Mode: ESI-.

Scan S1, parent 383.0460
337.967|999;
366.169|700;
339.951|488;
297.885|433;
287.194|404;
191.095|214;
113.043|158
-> Ion formula probably C12H15O14-. Another ion of the same compound would help confirm this. Some main peaks are unassigned, so the spectrum may be mixed. RT = 15.0 min Energy setting: 35.

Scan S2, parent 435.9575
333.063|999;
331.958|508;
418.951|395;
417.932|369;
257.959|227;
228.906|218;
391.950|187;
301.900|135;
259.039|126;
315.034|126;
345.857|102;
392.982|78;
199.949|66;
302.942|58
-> Likely inorganic or metal-containing ion. Estimated probability 0.65. RT = 15.3 min Energy setting: 35.

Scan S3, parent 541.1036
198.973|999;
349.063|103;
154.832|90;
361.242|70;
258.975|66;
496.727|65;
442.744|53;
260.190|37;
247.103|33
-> Likely inorganic or metal-containing ion. Estimated probability 0.65. RT = 15.5 min Energy setting: 35.

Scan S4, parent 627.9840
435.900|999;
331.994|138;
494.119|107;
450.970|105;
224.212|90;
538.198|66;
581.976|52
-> No confident match or formula. RT = 15.4 min Energy setting: 35.

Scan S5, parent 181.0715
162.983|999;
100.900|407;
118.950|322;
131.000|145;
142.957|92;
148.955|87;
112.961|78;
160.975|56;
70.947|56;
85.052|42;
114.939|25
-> Ion formula probably C6H13O6-. This scan alone may not settle the call. Some main peaks are unassigned, so the spectrum may be mixed. The spectrum may be mixed. RT = 12.2 min Energy setting: 35.

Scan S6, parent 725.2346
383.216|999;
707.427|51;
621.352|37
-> Formula candidates: C37H42O13P- (69% of fragment height); C39H37N2O12- (69% of fragment height). RT = 14.0 min Energy setting: 35.

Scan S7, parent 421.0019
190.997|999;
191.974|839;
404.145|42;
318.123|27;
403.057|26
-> Likely inorganic or metal-containing ion. This scan alone may not settle the call. Estimated probability 0.78. RT = 14.9 min Energy setting: 35.

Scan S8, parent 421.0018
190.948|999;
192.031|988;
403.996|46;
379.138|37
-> Likely inorganic or metal-containing ion. This scan alone may not settle the call. Estimated probability 0.78. RT = 15.0 min Energy setting: 35.

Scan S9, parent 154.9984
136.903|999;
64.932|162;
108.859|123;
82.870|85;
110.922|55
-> Ion formula probably C6H3O5-. Some main peaks are unassigned, so the spectrum may be mixed. RT = 14.5 min Energy setting: 35.

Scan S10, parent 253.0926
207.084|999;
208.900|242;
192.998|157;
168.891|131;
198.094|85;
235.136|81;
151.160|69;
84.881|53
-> Ion formula probably C9H17O8-. RT = 14.9 min Energy setting: 35.

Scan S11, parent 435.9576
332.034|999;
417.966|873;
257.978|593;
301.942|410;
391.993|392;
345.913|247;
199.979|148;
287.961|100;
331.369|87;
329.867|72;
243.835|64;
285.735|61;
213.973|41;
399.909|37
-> Likely inorganic or metal-containing ion. Estimated probability 0.65. RT = 15.5 min Energy setting: 35.

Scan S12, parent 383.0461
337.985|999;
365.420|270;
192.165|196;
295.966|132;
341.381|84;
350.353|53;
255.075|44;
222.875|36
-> Ion formula probably C12H15O14-. Another ion of the same compound would help confirm this. Some main peaks are unassigned, so the spectrum may be mixed. RT = 14.9 min Energy setting: 35.

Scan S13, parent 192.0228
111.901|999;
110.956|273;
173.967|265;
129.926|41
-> Likely inorganic or metal-containing ion. Estimated probability 0.65. The spectrum may be mixed. RT = 14.8 min Energy setting: 35.

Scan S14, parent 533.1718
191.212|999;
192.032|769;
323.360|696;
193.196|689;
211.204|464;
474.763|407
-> Ion formula probably C19H33O17-. This scan alone may not settle the call. Some main peaks are unassigned, so the spectrum may be mixed. RT = 13.6 min Energy setting: 35.

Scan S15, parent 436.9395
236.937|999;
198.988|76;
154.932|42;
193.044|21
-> Likely inorganic or metal-containing ion. Estimated probability 0.65. RT = 14.5 min Energy setting: 35.

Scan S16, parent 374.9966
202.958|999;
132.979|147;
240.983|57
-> Likely inorganic or metal-containing ion. Estimated probability 0.65. RT = 14.2 min Energy setting: 35.

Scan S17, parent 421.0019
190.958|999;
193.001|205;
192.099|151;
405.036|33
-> Likely inorganic or metal-containing ion. This scan alone may not settle the call. Estimated probability 0.78. RT = 15.3 min Energy setting: 35.

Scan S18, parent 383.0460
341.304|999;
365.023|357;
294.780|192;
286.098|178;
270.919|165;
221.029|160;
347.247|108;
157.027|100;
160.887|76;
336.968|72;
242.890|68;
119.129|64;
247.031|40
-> Ion formula probably C12H15O14-. Another ion of the same compound would help confirm this. Some main peaks are unassigned, so the spectrum may be mixed. RT = 14.8 min Energy setting: 35.

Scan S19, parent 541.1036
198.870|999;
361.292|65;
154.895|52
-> Likely inorganic or metal-containing ion. Estimated probability 0.65. RT = 14.9 min Energy setting: 35.

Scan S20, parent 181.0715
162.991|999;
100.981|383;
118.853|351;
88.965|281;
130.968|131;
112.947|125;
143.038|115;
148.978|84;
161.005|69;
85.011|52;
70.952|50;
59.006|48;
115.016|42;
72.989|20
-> Ion formula probably C6H13O6-. Some main peaks are unassigned, so the spectrum may be mixed. RT = 15.6 min Energy setting: 35.

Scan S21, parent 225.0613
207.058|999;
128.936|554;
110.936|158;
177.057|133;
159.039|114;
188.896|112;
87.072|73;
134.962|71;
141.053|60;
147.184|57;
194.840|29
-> The ion is C7H13O8-. This scan alone may not settle the call. Some main peaks are unassigned, so the spectrum may be mixed. The spectrum may be mixed. RT = 12.1 min Energy setting: 35.

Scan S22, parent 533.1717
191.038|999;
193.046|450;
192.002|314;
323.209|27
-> Ion formula probably C19H33O17-. This scan alone may not settle the call. Some main peaks are unassigned, so the spectrum may be mixed. RT = 13.6 min Energy setting: 35.

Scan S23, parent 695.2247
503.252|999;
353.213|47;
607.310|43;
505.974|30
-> Ion formula probably C25H43O22-. This scan alone may not settle the call. RT = 13.4 min Energy setting: 35.

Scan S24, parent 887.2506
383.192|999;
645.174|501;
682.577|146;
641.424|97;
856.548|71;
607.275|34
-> Ion formula probably C31H51O29-. Estimated probability 0.58. RT = 14.3 min Energy setting: 35.
Peaks:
  645.174: C20H37O23-
  383.192: C16H31O10-

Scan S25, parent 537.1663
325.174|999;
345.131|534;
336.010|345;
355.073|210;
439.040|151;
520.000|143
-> Formula candidates: C23H29N4O9S- (78% of fragment height). RT = 12.2 min Energy setting: 35.

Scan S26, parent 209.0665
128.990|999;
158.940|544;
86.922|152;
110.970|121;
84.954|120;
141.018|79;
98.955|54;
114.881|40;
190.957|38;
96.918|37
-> Ion formula probably C7H13O7-. This scan alone may not settle the call. Some main peaks are unassigned, so the spectrum may be mixed. The spectrum may be mixed. RT = 13.7 min Energy setting: 35.

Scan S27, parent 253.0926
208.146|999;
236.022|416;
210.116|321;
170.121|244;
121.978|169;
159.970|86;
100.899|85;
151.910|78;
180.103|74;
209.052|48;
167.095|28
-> Ion formula probably C9H17O8-. Some main peaks are unassigned, so the spectrum may be mixed. RT = 15.7 min Energy setting: 35.

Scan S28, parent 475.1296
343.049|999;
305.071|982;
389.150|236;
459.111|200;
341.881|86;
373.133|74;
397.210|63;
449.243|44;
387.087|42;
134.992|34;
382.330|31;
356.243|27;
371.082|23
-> Formula candidates: C24H22F3N2O3S- (72% of fragment height). RT = 15.7 min Energy setting: 35.

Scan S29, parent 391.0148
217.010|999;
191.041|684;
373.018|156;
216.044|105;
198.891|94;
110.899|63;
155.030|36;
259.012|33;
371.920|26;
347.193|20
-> Unassigned. RT = 15.1 min Energy setting: 35.

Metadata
Listed for the study as a whole: Petroselinum crispum, blank sample
MS platform: LTQ-FT (Thermo Fisher Scientific)
This injection: cultivar: Paramount; tissue: root; treatment: cultivation shelf grown; organism: Petroselinum crispum
Dataset: LC-MS analysis of parsley
